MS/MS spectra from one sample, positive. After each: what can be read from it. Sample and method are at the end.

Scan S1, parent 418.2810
67.0546=255 <C5H7+>
91.9225=54
95.0860=97 <C7H11+>
109.1014=683 <C8H13+>
116.8602=58
155.1076=145 <C9H15O2+>
172.0254=54
173.1174=271 <C9H17O3+>
217.0053=50
229.1438=999 <C12H21O4+>
276.1553=50
340.9792=50
383.2429=396 <C21H35O6+ loss of H2O + NH3>
406.9656=52
Call: Ion formula probably C21H40NO7+. Retention time: 4.5 min.

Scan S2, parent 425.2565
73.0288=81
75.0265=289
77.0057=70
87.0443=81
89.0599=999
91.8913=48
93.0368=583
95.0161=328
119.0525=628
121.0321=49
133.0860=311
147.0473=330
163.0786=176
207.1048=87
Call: Formula candidates: C20H41O7S+ 0.51. The first would be C20H40O7S as [M+H]+. Under C20H41O7S+: assigned ions: 207.1048 C9H19O3S+, 163.0786 C7H15O2S+, 147.0473 C6H11O2S+, 133.0860 C6H13O3+, 121.0321 C4H9O2S+, 119.0525 C5H11OS+, 95.0161 C2H7O2S+, 93.0368 C3H9OS+, 89.0599 C4H9O2+, 87.0443 C4H7O2+, 77.0057 C2H5OS+, 75.0265 C3H7S+, 73.0288 C3H5O2+. Retention time: 4.5 min.

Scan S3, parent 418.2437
55.0548=162 <C4H7+>
67.0546=190 <C5H7+>
101.0601=260 <C5H9O2+>
109.1014=443 <C8H13+>
111.0442=383 <C6H7O2+>
129.0548=609 <C6H9O3+>
147.0656=201 <C6H11O4+>
155.1069=120 <C9H15O2+>
173.1175=166 <C9H17O3+>
183.1020=220 <C10H15O3+>
201.1123=999 <C10H17O4+>
229.1440=549 <C12H21O4+>
383.2440=309
401.2176=190 <C20H33O8+ loss of NH3>
Call: Ion formula probably C20H36NO8+. This ion alone may not settle the call. Retention time: 4.6 min.

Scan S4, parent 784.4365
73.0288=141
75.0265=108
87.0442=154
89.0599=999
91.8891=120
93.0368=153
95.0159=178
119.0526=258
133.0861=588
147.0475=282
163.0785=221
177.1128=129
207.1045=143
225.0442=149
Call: Fragments with one fitting formula: 133.0861 C6H13O3+, 89.0599 C4H9O2+, 87.0442 C4H7O2+, 73.0288 C3H5O2+. Often a marker: 133.0861 (polyethylene glycol unit), 89.0599 (polyethylene glycol unit); isomers are possible. Retention time: 4.7 min.

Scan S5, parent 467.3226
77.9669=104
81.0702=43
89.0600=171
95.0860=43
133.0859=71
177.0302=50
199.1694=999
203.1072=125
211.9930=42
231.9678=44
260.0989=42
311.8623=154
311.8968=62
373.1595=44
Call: Fragments with one fitting formula: 133.0859 C6H13O3+, 89.0600 C4H9O2+. Often a marker: 89.0600 (polyethylene glycol unit); isomers are possible. Formula candidates: C23H47O9+ 0.48. Retention time: 4.8 min.

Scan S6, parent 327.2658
57.0705=33
71.0858=21
81.0702=19
83.0858=17
95.0857=38
109.1015=23
127.0868=587 <C6H11N2O+>
128.0708=999 <C6H10NO2+>
145.0974=311 <C6H13N2O2+>
226.2170=930 <C14H28NO+>
268.2639=28
299.2699=28
309.2551=16
327.2648=178 <precursor>
Call: Ion formula probably C18H35N2O3+. A better scan would help confirm this. Retention time: 4.9 min.

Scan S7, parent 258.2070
57.0705=88 <C4H9+>
58.0657=159 <C3H8N+>
67.0548=35
71.0860=88 <C5H11+>
76.0397=235 <C2H6NO2+>
76.0761=999 <C3H10NO+>
85.1014=58 <C6H13+>
91.8909=52
95.0857=82 <C7H11+>
104.9322=30
109.1013=91 <C8H13+>
222.9274=30
240.2320=70
241.2169=73
Call: [M+H]+ of C14H27NO3; probably N-Lauroylglycine, CCCCCCCCCCCC(=O)NCC(=O)O or a near isomer. Likely class: Carboxylic acids and derivatives. Retention time: 4.9 min.
Structure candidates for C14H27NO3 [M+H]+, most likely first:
- N-Lauroylglycine, CCCCCCCCCCCC(=O)NCC(=O)O, p=0.73
- none of these, p=0.27

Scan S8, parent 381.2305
75.0265=405 <C3H7S+>
77.0058=146 <C2H5OS+>
89.0599=999 <C4H9O2+>
91.8919=129
93.0369=535 <C3H9OS+>
95.0159=321 <C2H7O2S+>
99.0804=74 <C6H11O+>
118.0325=80
119.0523=633 <C5H11OS+>
133.0863=280 <C6H13O3+>
147.0471=209 <C6H11O2S+>
163.0789=245 <C7H15O2S+>
207.1050=87 <C9H19O3S+>
353.2339=80
Call: Ion formula probably C18H37O6S+. This ion alone may not settle the call. Retention time: 5.1 min.

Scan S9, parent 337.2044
57.0705=234 <C4H9+>
71.0860=154 <C5H11+>
75.0265=168 <C3H7S+>
85.1014=91 <C6H13+>
89.0599=999 <C4H9O2+>
90.0633=119
93.0367=255 <C3H9OS+>
95.0160=145 <C2H7O2S+>
119.0523=272 <C5H11OS+>
133.0863=268 <C6H13O3+>
147.0475=129 <C6H11O2S+>
151.0971=296 <C6H15O4+>
152.1003=145
320.2877=143
Call: Ion formula probably C16H33O5S+. This ion alone may not settle the call. Retention time: 5.1 min.

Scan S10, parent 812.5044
57.0705=222 <C4H9+>
69.0703=33
71.0860=279 <C5H11+>
73.0652=72 <C4H9O+>
85.1014=186 <C6H13+>
87.0443=108 <C4H7O2+>
89.0599=999 <C4H9O2+>
91.8929=52
111.1172=36
117.0911=89 <C6H13O2+>
133.0861=437 <C6H13O3+>
177.1123=87 <C8H17O4+>
641.5264=28
676.6724=28
Call: [M+NH4]+ of C36H74O16S; a weak lead is CCCCCCCCCCCCOCCOCCOCCOCCOCCOCCOCCOCCOCCOCCOCCOCCOS(=O)(=O)O or something close to it. Retention time: 5.4 min.
Structure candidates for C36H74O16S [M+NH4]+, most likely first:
- CCCCCCCCCCCCOCCOCCOCCOCCOCCOCCOCCOCCOCCOCCOCCOCCOS(=O)(=O)O, p=0.53
- none of these, p=0.47

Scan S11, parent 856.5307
57.0704=266 <C4H9+>
71.0860=232 <C5H11+>
73.0651=77 <C4H9O+>
85.1014=115 <C6H13+>
87.0443=106 <C4H7O2+>
89.0599=999 <C4H9O2+>
91.8905=84
95.0605=56
133.0861=477 <C6H13O3+>
137.0747=58
177.1124=128 <C8H17O4+>
329.6551=65
451.8640=63
564.5424=66
Call: Ion formula probably C38H82NO17S+. Retention time: 5.4 min.
Structure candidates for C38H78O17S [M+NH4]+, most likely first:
- CCCCCCCCCCCCOCCOCCOCCOCCOCCOCCOCCOCCOCCOCCOCCOCCOCCOS(=O)(=O)O, p=0.53
- none of these, p=0.47

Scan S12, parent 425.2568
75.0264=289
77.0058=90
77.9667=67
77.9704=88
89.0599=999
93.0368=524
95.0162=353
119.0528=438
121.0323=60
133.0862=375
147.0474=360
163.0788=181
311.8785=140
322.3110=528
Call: Fragments with one fitting formula: 133.0862 C6H13O3+, 89.0599 C4H9O2+. Often a marker: 133.0862 (polyethylene glycol unit), 89.0599 (polyethylene glycol unit); isomers are possible. Retention time: 5.6 min.

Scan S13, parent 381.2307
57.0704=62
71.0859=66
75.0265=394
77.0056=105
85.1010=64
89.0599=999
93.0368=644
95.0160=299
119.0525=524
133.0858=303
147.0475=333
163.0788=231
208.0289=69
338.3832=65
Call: Formula candidates: C18H37O6S+ 0.81. The first would be C18H36O6S as [M+H]+. Under C18H37O6S+: main product ions: 163.0788 C7H15O2S+, 147.0475 C6H11O2S+, 133.0858 C6H13O3+, 119.0525 C5H11OS+, 95.0160 C2H7O2S+, 93.0368 C3H9OS+, 89.0599 C4H9O2+, 85.1010 C6H13+, 77.0056 C2H5OS+, 75.0265 C3H7S+, 71.0859 C5H11+, 57.0704 C4H9+. Retention time: 5.6 min.

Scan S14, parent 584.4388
57.0705=27
71.0861=25
77.9646=26
77.9686=28
85.1011=25
89.0599=142 <C4H9O2+>
101.0597=30
133.0860=102 <C6H13O3+>
145.0860=30
255.2048=28
255.2323=999 <C16H31O2+>
311.8552=34
311.8885=34
550.2070=22
Call: Ion formula probably C29H62NO10+. Retention time: 5.8 min.

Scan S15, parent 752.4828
57.0704=107 <C4H9+>
71.0859=86 <C5H11+>
73.0287=128 <C3H5O2+>
75.0265=89 <C3H7S+>
87.0442=147 <C4H7O2+>
89.0599=999 <C4H9O2+>
91.8885=100
91.8938=142
93.0366=108 <C3H9OS+>
112.9477=60
119.0527=103 <C5H11OS+>
133.0860=559 <C6H13O3+>
147.0467=58 <C6H11O2S+>
177.1117=63 <C8H17O4+>
Call: [M+NH4]+ of C34H70O14S; a weak lead is CCCCCCCCCCCCCCOCCOCCOCCOCCOCCOCCOCCOCCOCCOCCOS(=O)(=O)O or something close to it. Retention time: 6.0 min.
Structure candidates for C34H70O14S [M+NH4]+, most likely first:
- CCCCCCCCCCCCCCOCCOCCOCCOCCOCCOCCOCCOCCOCCOCCOS(=O)(=O)O, p=0.60
- none of these, p=0.40

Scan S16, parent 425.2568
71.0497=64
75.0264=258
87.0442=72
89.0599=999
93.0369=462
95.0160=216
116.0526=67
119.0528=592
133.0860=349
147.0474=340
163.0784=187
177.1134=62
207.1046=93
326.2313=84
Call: Fragments with one fitting formula: 133.0860 C6H13O3+, 89.0599 C4H9O2+, 87.0442 C4H7O2+, 71.0497 C4H7O+. Often a marker: 133.0860 (polyethylene glycol unit), 89.0599 (polyethylene glycol unit); isomers are possible. Formula candidates: C20H41O7S+ 0.23. Retention time: 6.1 min.

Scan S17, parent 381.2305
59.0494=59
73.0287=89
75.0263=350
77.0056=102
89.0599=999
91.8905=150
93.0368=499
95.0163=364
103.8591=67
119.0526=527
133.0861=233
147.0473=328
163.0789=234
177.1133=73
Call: Formula candidates: C18H37O6S+ 0.75. The first would be C18H36O6S as [M+H]+. Under C18H37O6S+: assigned ions: 177.1133 C8H17O4+, 163.0789 C7H15O2S+, 147.0473 C6H11O2S+, 133.0861 C6H13O3+, 119.0526 C5H11OS+, 95.0163 C2H7O2S+, 93.0368 C3H9OS+, 89.0599 C4H9O2+, 77.0056 C2H5OS+, 75.0263 C3H7S+, 73.0287 C3H5O2+, 59.0494 C3H7O+. Retention time: 6.1 min.

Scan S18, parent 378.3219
67.0895=70
77.9628=117
77.9667=117
87.0442=999 <C4H7O2+>
89.0603=78
96.0555=73
199.1142=87
311.8460=158
311.8823=162
Call: Ion formula probably C20H44NO5+. Retention time: 6.6 min.

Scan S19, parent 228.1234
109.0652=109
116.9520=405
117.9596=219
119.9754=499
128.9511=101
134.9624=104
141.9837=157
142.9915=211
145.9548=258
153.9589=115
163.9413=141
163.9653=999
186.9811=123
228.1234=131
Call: The ion is C11H18NO4+. A better scan would help confirm this. Some main peaks are unassigned, so the spectrum may be mixed. Retention time: 10.2 min.

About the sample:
Source: Homo sapiens
Acquired on: Q Exactive
Material: skin swab
Dataset: Pharm vs Control Skin study
MassIVE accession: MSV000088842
